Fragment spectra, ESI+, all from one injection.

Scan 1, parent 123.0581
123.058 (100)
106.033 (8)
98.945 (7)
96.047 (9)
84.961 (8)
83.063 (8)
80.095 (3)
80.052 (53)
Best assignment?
Mass differences fit HCN to 96.047, HNCO to 80.052. No confident formula. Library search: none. RT 550 s.

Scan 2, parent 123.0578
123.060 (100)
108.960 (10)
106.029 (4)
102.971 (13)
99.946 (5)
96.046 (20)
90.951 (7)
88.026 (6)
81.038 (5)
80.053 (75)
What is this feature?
Mass differences fit HCN to 96.046, HNCO to 80.053. Fragments with one fitting formula: 96.046 C5H6NO+. No confident formula. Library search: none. RT 553 s.

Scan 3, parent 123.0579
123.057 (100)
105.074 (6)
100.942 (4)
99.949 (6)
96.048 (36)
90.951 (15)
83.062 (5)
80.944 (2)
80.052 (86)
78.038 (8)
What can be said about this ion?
Mass differences fit HCN to 96.048, HNCO to 80.052. Fragments with one fitting formula: 83.062 C4H7N2+. No confident formula. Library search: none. RT 554 s.

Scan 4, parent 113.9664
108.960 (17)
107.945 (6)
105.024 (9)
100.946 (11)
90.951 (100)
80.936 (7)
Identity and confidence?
Likely inorganic or metal-containing ion. A better scan would help confirm this. Estimated probability 0.76. RT 555 s.

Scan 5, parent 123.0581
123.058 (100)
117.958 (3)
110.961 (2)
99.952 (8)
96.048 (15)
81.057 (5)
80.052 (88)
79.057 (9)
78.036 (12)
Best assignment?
Mass differences fit HCN to 96.048, HNCO to 80.052, CH3NO to 78.036. No confident formula. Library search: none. RT 564 s.

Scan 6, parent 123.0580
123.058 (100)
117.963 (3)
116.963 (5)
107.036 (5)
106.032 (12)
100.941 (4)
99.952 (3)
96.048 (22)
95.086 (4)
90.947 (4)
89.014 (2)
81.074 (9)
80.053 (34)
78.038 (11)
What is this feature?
Mass differences fit NH3 to 106.032, HCN to 96.048, HNCO to 80.053, CH3NO to 78.038. No confident formula. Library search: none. RT 564 s.

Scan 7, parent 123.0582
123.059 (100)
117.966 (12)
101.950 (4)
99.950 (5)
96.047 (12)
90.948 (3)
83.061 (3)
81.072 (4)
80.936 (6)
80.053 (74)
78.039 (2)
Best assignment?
Mass differences fit HCN to 96.047, HNCO to 80.053. No confident formula. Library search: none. RT 565 s.

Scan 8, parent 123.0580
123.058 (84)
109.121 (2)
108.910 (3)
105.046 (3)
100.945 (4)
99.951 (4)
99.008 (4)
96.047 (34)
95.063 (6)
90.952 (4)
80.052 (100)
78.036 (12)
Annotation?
Mass differences fit HCN to 96.047, HNCO to 80.052, CH3NO to 78.036. No confident formula. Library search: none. RT 566 s.

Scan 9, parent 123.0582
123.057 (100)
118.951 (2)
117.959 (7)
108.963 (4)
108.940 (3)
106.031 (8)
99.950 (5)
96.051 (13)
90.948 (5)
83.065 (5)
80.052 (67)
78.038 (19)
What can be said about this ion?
Mass differences fit NH3 to 106.031, HNCO to 80.052, CH3NO to 78.038. No confident formula. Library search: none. RT 566 s.

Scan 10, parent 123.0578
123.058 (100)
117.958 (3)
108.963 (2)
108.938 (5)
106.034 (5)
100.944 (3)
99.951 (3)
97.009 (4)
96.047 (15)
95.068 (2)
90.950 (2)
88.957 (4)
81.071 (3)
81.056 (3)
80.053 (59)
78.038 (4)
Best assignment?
Mass differences fit HCN to 96.047, HNCO to 80.053. No confident formula. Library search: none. RT 567 s.

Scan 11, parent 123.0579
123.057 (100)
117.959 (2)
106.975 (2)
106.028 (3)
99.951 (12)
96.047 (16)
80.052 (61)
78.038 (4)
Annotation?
Mass differences fit HCN to 96.047, HNCO to 80.052. No confident formula. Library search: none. RT 568 s.

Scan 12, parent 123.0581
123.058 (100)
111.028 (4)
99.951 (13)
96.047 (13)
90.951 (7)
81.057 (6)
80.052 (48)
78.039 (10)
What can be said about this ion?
Mass differences fit HCN to 96.047, HNCO to 80.052. No confident formula. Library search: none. RT 569 s.

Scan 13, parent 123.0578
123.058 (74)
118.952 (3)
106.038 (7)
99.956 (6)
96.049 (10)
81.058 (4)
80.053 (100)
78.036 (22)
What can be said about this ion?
Mass differences fit HNCO to 80.053, CH3NO to 78.036. No confident formula. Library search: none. RT 570 s.

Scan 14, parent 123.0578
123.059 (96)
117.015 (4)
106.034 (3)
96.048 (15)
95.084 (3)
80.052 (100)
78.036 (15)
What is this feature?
Mass differences fit HCN to 96.048, HNCO to 80.052, CH3NO to 78.036. No confident formula. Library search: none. RT 570 s.

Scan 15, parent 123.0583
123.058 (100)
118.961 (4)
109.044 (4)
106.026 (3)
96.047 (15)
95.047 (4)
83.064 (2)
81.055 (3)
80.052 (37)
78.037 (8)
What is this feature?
Mass differences fit HCN to 96.047, HNCO to 80.052, CH3NO to 78.037. No confident formula. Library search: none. RT 571 s.

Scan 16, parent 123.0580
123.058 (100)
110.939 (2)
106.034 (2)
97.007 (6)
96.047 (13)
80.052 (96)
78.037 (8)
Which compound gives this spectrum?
Mass differences fit HCN to 96.047, HNCO to 80.052. No confident formula. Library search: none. RT 572 s.

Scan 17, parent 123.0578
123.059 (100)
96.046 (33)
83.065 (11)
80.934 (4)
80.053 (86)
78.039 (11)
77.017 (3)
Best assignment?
Mass differences fit HCN to 96.046, HNCO to 80.053. Fragments with one fitting formula: 96.046 C5H6NO+. No confident formula. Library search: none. RT 573 s.

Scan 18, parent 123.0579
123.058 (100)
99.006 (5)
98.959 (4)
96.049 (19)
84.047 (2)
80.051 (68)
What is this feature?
Mass differences fit HNCO to 80.051. Fragments with one fitting formula: 80.051 C5H6N+. No confident formula. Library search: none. RT 573 s.

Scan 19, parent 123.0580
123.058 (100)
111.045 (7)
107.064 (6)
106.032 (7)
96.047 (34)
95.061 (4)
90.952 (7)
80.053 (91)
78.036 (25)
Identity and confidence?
Mass differences fit HCN to 96.047, HNCO to 80.053, CH3NO to 78.036. No confident formula. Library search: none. RT 576 s.

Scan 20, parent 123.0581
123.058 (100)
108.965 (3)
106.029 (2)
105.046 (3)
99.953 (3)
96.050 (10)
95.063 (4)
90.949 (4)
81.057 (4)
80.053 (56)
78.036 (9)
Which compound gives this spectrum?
Mass differences fit HNCO to 80.053, CH3NO to 78.036. No confident formula. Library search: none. RT 578 s.

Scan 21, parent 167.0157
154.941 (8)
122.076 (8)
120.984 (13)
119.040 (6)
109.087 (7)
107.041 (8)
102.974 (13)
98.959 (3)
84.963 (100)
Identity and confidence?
Likely inorganic or metal-containing ion. Estimated probability 0.80. RT 580 s.

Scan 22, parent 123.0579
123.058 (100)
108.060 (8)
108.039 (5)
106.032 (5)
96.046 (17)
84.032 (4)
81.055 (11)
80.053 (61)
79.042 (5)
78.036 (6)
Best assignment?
Mass differences fit HCN to 96.046, HNCO to 80.053. No confident formula. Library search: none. RT 581 s.

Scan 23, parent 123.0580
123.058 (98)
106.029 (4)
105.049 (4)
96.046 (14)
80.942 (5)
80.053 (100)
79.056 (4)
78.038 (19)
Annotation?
Mass differences fit HCN to 96.046, HNCO to 80.053, CH3NO to 78.038. Fragments with one fitting formula: 96.046 C5H6NO+. No confident formula. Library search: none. RT 582 s.

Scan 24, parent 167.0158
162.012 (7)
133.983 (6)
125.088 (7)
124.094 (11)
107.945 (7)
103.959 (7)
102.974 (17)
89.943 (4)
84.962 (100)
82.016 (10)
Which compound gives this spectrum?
Likely inorganic or metal-containing ion. A better scan would help confirm this. Estimated probability 0.78. RT 583 s.

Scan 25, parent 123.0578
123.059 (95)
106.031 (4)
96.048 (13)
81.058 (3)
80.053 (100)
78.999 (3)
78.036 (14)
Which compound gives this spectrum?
Mass differences fit HCN to 96.048, HNCO to 80.053, CH3NO to 78.036. No confident formula. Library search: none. RT 583 s.

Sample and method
Sample origin: Mus musculus
Instrument: maXis
Study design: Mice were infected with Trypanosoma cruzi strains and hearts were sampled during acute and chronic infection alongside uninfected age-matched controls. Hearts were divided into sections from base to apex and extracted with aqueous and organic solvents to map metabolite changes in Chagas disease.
Sample metadata: health: acute Trypanosoma cruzi infection (Chagas disease); material: heart tissue
Title: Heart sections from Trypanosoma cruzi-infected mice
